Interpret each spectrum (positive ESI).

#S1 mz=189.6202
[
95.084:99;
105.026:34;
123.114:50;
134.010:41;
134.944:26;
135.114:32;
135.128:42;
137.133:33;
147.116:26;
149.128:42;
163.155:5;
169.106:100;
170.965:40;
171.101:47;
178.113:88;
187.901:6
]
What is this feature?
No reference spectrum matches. No formula scored well. RT = 7.3 min

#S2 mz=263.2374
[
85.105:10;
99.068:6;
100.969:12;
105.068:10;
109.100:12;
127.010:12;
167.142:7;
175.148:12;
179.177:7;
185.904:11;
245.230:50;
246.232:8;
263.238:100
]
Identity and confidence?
Tentative composition C18H31O+. RT = 7.3 min

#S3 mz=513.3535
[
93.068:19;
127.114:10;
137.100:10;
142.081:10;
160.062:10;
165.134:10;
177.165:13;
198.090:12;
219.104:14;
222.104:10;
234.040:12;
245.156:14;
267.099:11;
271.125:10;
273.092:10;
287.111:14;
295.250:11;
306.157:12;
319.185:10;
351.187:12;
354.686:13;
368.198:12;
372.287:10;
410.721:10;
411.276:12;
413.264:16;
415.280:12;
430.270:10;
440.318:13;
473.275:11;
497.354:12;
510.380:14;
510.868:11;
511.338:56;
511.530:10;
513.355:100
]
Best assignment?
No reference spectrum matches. Ranked ion formulas (unconfirmed): C27H49N2O7+, score 0.08. RT = 7.4 min

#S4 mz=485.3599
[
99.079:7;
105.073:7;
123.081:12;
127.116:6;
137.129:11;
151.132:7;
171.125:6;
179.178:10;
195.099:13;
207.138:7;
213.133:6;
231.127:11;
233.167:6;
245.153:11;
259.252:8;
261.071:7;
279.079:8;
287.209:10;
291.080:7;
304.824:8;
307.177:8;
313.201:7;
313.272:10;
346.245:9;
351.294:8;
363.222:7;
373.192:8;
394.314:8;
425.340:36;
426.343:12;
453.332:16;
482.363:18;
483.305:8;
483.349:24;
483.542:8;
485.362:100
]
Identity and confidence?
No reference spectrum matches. No formula scored well. Mass differences fit CH4O to 453.332, C2H4O2 to 425.340. RT = 7.6 min

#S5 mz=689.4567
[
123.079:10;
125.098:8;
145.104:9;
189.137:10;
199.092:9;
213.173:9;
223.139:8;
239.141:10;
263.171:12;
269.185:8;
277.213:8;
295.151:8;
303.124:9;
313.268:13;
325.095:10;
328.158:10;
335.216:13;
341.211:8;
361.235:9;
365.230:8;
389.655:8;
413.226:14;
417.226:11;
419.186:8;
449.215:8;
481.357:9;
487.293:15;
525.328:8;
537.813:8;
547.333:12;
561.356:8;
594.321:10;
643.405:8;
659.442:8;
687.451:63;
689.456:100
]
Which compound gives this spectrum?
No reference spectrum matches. No formula scored well. Mass differences fit CH2O to 659.442. Small ions: 125.098 C8H13O+. RT = 7.7 min

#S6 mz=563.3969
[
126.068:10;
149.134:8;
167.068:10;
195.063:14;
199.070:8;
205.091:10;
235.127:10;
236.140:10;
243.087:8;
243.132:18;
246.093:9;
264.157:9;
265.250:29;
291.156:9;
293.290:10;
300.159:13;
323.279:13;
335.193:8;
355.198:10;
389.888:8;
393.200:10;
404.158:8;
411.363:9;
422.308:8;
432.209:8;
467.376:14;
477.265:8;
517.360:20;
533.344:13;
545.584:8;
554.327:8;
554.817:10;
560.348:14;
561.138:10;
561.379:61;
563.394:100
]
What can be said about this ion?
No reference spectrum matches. No formula scored well. Mass differences fit C2H6O to 517.360. Small ions: 149.134 C11H17+. RT = 7.7 min

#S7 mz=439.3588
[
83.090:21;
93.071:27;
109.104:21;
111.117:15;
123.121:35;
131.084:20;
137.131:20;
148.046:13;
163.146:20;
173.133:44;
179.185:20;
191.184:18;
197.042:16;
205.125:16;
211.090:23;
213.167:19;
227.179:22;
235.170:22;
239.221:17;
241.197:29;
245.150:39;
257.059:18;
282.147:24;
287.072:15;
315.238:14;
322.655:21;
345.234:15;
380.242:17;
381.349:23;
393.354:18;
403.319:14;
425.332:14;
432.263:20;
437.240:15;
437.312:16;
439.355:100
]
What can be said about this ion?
Tentative composition C30H47O2+. Some main peaks are unassigned, so the spectrum may be mixed. RT = 7.8 min

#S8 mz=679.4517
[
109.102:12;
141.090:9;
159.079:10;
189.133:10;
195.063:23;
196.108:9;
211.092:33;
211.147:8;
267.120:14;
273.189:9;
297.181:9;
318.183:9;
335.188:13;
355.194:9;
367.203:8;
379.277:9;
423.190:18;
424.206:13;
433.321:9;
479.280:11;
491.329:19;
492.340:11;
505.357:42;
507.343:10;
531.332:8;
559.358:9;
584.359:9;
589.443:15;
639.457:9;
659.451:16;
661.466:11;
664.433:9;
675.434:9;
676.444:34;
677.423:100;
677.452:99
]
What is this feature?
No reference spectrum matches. No formula scored well. Mass differences fit HF to 659.451. Small ions: 109.102 C8H13+. RT = 8.0 min

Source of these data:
Instrument: maXis
Study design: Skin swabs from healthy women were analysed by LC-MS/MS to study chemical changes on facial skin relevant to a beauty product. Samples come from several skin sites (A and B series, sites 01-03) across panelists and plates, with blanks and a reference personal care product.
Sample: run type: blank; method: C18 reverse phase, ESI positive, maXis
Project: Shiseido skin samples
Tags: skin, beauty products
MassIVE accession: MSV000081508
